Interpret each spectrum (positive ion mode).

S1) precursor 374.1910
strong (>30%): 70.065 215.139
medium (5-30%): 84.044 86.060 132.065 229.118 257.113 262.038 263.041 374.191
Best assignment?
Tentative composition C16H28N3O7+. Confidence 0.59. Eluted at 460 s.
Peaks:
- 70.065: C4H8N+
- 84.044: C4H6NO+
- 86.060: C4H8NO+
- 132.065: C5H10NO3+
- 215.139: C10H19N2O3+
- 229.118: C10H17N2O4+
- 257.113: C11H17N2O5+
- 374.191: C16H28N3O7+ precursor

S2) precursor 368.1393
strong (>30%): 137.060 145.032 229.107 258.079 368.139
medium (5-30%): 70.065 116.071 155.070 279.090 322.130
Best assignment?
Low-mass fragments fit 155.070 C8H11O3+, 137.060 C8H9O2+, 116.071 C5H10NO2+, 70.065 C4H8N+. Eluted at 471 s.

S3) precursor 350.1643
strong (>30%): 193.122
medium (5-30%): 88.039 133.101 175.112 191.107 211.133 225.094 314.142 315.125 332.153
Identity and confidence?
Precursor loses H2O to 332.153. Low-mass fragments fit 133.101 C10H13+, 88.039 C3H6NO2+. Eluted at 460 s.

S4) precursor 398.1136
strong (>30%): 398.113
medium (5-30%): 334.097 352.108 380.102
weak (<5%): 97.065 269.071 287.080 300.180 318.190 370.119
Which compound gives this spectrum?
Likely formula C23H15N3O4 ([M+H]+, ion C23H16N3O4+). Confidence 0.71. Eluted at 466 s.
Peaks:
- 334.097: C22H12N3O+
- 352.108: C22H14N3O2+
- 370.119: C22H16N3O3+
- 380.102: C23H14N3O3+
- 398.113: C23H16N3O4+ precursor

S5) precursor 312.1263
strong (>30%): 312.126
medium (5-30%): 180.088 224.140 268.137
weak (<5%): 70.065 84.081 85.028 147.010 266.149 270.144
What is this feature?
Precursor loses CO2 to 268.137. Low-mass fragments fit 85.028 C4H5O2+, 84.081 C5H10N+, 70.065 C4H8N+. Often a marker: 84.081 (lysine or pipecolate immonium); isomers are possible. Eluted at 468 s.

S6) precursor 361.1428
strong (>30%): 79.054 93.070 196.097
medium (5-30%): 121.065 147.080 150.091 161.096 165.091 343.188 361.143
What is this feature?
Candidate ion formulas, none certain: C15H25N2O6S+ 0.77. Top candidate: [M+H]+ of C15H24N2O6S. Under C15H25N2O6S+: assigned ions: 196.097 C10H14NO3+, 165.091 C10H13O2+, 161.096 C11H13O+, 150.091 C9H12NO+, 147.080 C10H11O+, 121.065 C8H9O+, 93.070 C7H9+, 79.054 C6H7+. Eluted at 471 s.

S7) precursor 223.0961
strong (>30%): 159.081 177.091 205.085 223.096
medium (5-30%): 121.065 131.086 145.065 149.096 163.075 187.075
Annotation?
Precursor loses H2O to 205.085, CH2O2 to 177.091, C2H4O2 to 163.075, CH2O2 + H2O to 159.081. Low-mass fragments fit 149.096 C10H13O+, 131.086 C10H11+, 121.065 C8H9O+. Eluted at 458 s.

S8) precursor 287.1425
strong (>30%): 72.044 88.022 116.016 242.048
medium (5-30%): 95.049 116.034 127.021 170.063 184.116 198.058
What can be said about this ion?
Low-mass fragments fit 116.034 C4H6NO3+, 95.049 C6H7O+, 72.044 C3H6NO+. Candidate ion formulas, none certain: C13H23N2O3S+ 0.24. Eluted at 470 s.

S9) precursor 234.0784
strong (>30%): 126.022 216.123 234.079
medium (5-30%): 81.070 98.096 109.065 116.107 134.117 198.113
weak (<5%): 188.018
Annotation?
Tentative composition C9H16NO4S+. May be an in-source fragment. Confidence 0.79. Eluted at 463 s.
Peaks:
- 81.070: C6H9+
- 98.096: C6H12N+
- 109.065: C7H9O+
- 116.107: C6H14NO+
- 126.022: C2H8NO3S+
- 134.117: C6H16NO2+
- 234.079: C9H16NO4S+ precursor

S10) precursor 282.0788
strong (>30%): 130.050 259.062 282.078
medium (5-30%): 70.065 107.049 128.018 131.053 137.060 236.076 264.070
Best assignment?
Low-mass fragments fit 137.060 C8H9O2+, 130.050 C5H8NO3+, 107.049 C7H7O+, 70.065 C4H8N+. Eluted at 461 s.

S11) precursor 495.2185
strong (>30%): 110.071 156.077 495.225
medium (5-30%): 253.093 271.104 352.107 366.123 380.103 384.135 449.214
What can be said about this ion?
Precursor loses CH2O2 to 449.214. Low-mass fragments fit 156.077 C6H10N3O2+, 110.071 C5H8N3+. Often a marker: 110.071 (histidine immonium); isomers are possible. Eluted at 465 s.

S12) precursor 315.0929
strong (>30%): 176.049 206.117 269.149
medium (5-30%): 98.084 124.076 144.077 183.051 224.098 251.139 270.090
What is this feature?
Precursor loses C5H8O4 to 183.051. Low-mass fragments fit 144.077 C5H10N3O2+. Eluted at 477 s.

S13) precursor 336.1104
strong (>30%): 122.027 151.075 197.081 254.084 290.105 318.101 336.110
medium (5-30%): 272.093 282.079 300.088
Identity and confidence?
Likely formula C13H21NO7S ([M+H]+, ion C13H22NO7S+). Likely class: Carboxylic acids and derivatives. Confidence 0.86. Eluted at 471 s.
Peaks:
- 122.027: C3H8NO2S+
- 151.075: C9H11O2+
- 197.081: C10H13O4+
- 254.084: C12H16NO3S+
- 282.079: C13H16NO4S+
- 290.105: C12H20NO5S+
- 318.101: C13H20NO6S+
- 336.110: C13H22NO7S+ precursor

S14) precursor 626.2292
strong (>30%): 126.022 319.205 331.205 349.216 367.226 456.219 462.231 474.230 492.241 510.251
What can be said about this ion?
Tentative composition C26H44NO12S2+. Confidence 0.52. Eluted at 478 s.
Peaks:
- 126.022: C2H8NO3S+
- 319.205: C23H27O+
- 331.205: C24H27O+
- 349.216: C24H29O2+
- 367.226: C24H31O3+
- 462.231: C25H36NO5S+

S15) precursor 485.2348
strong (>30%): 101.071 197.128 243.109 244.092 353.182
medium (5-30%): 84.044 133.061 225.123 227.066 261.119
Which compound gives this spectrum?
Tentative composition C20H33N6O8+. Confidence 0.86. Eluted at 477 s.
Peaks:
- 84.044: C4H6NO+
- 101.071: C4H9N2O+
- 133.061: C4H9N2O3+
- 197.128: C10H17N2O2+
- 225.123: C11H17N2O3+
- 227.066: C9H11N2O5+
- 243.109: C9H15N4O4+
- 244.092: C9H14N3O5+
- 261.119: C9H17N4O5+
- 353.182: C16H25N4O5+

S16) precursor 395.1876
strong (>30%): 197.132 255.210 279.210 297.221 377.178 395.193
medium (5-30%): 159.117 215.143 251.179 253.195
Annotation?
Precursor loses H2O to 377.178. Candidate ion formulas, none certain: C21H31O5S+ 0.65. Under C21H31O5S+: fragment formulas: 377.178 C21H29O4S+, 297.221 C21H29O+, 255.210 C19H27+, 253.195 C19H25+, 251.179 C19H23+, 215.143 C15H19O+, 197.132 C15H17+, 159.117 C12H15+. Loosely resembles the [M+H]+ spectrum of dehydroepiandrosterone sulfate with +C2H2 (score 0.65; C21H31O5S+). Eluted at 478 s.

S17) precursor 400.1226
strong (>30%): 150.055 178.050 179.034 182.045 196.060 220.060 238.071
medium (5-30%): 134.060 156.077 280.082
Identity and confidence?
The ion is C17H22NO10+. Confidence 1.00. Eluted at 457 s.
Chance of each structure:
- CC(=O)NC1C(O)C=C(C(=O)O)OC1C(OC(C)=O)C(COC(C)=O)OC(C)=O as [M+H-H2O]+ 30%
- CC(=O)OCC(OC(C)=O)C(OC(C)=O)C1OC(C(=O)O)=CC2OC(C)=NC21 as [M+H]+ 23%
- CC(=O)NC1C(C(=O)CC(=O)O)OC(COC(C)=O)C(OC(C)=O)C1OC(C)=O as [M+H-H2O]+ 3%
- none of these 44%
Peaks:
- 134.060: C8H8NO+
- 150.055: C8H8NO2+
- 178.050: C9H8NO3+
- 179.034: C9H7O4+
- 182.045: C8H8NO4+
- 196.060: C9H10NO4+
- 220.060: C11H10NO4+
- 238.071: C11H12NO5+
- 280.082: C13H14NO6+

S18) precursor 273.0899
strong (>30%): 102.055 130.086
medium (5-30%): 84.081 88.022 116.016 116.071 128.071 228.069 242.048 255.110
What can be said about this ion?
Likely formula C11H16N2O4S ([M+H]+, ion C11H17N2O4S+). Likely class: Carboxylic acids and derivatives. Confidence 0.79. Eluted at 459 s.
Peaks:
- 84.081: C5H10N+
- 88.022: C3H6NS+
- 102.055: C4H8NO2+
- 116.016: C4H6NOS+
- 116.071: C5H10NO2+
- 128.071: C6H10NO2+
- 130.086: C6H12NO2+
- 228.069: C10H14NO3S+
- 242.048: C10H12NO4S+

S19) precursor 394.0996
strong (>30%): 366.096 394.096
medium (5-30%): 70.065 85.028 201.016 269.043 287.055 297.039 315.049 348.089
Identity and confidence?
Low-mass fragments fit 85.028 C4H5O2+, 70.065 C4H8N+. Often a marker: 70.065 (proline immonium); isomers are possible. Eluted at 468 s.

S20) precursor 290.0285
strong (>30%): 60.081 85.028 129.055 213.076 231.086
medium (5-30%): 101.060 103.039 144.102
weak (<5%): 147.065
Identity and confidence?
Low-mass fragments fit 103.039 C4H7O3+, 85.028 C4H5O2+, 60.081 C3H10N+. Often a marker: 85.028 (the acylcarnitine marker); isomers are possible. Eluted at 458 s.

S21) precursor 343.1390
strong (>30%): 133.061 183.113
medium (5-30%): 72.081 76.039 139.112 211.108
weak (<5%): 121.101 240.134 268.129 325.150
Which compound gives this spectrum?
Low-mass fragments fit 139.112 C9H15O+, 76.039 C2H6NO2+, 72.081 C4H10N+. Candidate ion formulas, none certain: C17H19N4O4+ 0.10. Eluted at 462 s.

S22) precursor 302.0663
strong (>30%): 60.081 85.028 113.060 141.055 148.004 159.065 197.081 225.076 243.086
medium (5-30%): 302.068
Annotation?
A weak lead: FA 8:2;O2 amide of taurine, C10H17NO6S, [M+Na]+. This ion alone may not settle the call. Confidence 0.51. Eluted at 461 s.
Peaks:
- 60.081: C3H10N+
- 85.028: C4H5O2+
- 113.060: C6H9O2+
- 141.055: C7H9O3+
- 159.065: C7H11O4+
- 197.081: C10H13O4+
- 302.068: C10H17NNaO6S+ precursor

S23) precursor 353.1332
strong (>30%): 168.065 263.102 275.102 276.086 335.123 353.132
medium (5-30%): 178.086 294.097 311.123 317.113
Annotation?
Precursor loses H2O to 335.123, 2 H2O to 317.113, C2H2O to 311.123. Candidate ion formulas, none certain: C16H21N2O7+ 0.85. Top candidate: [M+H]+ of C16H20N2O7. Under C16H21N2O7+: fragment formulas: 335.123 C16H19N2O6+, 317.113 C16H17N2O5+, 311.123 C14H19N2O6+, 294.097 C14H16NO6+, 276.086 C14H14NO5+, 275.102 C14H15N2O4+, 263.102 C13H15N2O4+, 178.086 C10H12NO2+, 168.065 C8H10NO3+. Eluted at 471 s.

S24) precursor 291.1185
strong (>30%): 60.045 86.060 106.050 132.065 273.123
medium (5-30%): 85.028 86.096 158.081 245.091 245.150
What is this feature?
Tentative composition C11H19N2O7+. This ion alone may not settle the call. Confidence 0.56. Eluted at 475 s.
Peaks:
- 60.045: C2H6NO+
- 85.028: C4H5O2+
- 86.060: C4H8NO+
- 86.096: C5H12N+
- 106.050: C3H8NO3+
- 132.065: C5H10NO3+
- 158.081: C7H12NO3+

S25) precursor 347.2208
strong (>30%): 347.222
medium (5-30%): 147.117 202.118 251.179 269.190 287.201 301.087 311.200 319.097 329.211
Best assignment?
Precursor loses H2O to 329.211, 2 H2O to 311.200, C2H4O2 to 287.201. Low-mass fragments fit 147.117 C11H15+. Eluted at 473 s.

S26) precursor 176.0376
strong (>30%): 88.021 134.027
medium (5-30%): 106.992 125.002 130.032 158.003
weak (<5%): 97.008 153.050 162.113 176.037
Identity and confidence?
Likely CC(=O)N1CSCC1C(=O)O (C6H9NO3S, [M+H]+). Likely class: Carboxylic acids and derivatives. Confidence 0.78. Eluted at 472 s.
Chance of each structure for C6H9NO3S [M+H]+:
- CC(=O)N1CSCC1C(=O)O 78%
- none of these 22%
Peaks:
- 88.021: C3H6NS+
- 130.032: C5H8NOS+
- 134.027: C4H8NO2S+
- 176.037: C6H10NO3S+ precursor

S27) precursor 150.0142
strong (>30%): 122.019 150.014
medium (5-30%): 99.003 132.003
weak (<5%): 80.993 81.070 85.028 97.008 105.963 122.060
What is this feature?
Precursor loses H2O to 132.003, CO to 122.019. Eluted at 474 s.

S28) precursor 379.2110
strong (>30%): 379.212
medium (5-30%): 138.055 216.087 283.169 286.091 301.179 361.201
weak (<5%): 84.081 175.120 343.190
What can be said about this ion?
Precursor loses H2O to 361.201, 2 H2O to 343.190. Low-mass fragments fit 138.055 C7H8NO2+, 84.081 C5H10N+. Often a marker: 84.081 (lysine or pipecolate immonium); isomers are possible. Eluted at 473 s.

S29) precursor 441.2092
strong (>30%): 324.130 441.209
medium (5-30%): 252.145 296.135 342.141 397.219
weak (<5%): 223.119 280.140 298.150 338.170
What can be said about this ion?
Precursor loses CO2 to 397.219. Eluted at 462 s.

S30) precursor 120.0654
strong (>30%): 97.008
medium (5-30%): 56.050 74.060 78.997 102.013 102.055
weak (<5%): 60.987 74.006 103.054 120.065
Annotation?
Likely formula C4H9NO3 ([M+H]+, ion C4H10NO3+). Eluted at 475 s.

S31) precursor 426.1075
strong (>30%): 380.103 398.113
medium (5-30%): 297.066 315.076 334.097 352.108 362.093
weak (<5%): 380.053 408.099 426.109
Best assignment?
Precursor loses CO to 398.113, CH2O2 to 380.103, C2H2O3 to 352.108, C5H7NO3 to 297.066. Candidate ion formulas, none certain: C24H16N3O5+ 0.59. Top candidate: [M+H]+ of C24H15N3O5. Under C24H16N3O5+: peaks explained: 398.113 C23H16N3O4+, 380.103 C23H14N3O3+, 362.093 C23H12N3O2+, 352.108 C22H14N3O2+, 334.097 C22H12N3O+, 315.076 C19H11N2O3+. Eluted at 468 s.

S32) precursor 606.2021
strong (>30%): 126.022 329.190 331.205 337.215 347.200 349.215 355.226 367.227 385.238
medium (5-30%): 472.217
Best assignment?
No confident match or formula. Eluted at 476 s.

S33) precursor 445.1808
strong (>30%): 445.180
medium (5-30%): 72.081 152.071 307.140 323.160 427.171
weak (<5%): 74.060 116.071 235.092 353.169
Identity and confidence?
Precursor loses H2O to 427.171. Low-mass fragments fit 152.071 C8H10NO2+, 116.071 C5H10NO2+, 74.060 C3H8NO+, 72.081 C4H10N+. Eluted at 471 s.

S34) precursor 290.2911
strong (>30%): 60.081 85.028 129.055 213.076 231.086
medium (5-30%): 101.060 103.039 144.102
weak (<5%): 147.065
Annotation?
Low-mass fragments fit 85.028 C4H5O2+, 60.081 C3H10N+. Often a marker: 85.028 (the acylcarnitine marker); isomers are possible. Eluted at 457 s.

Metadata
Sample origin: Homo sapiens
Material: meconium
Method: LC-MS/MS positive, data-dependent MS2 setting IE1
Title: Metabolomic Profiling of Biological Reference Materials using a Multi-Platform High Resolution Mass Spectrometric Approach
Tags: Metabolomics, Biofluid
Accession: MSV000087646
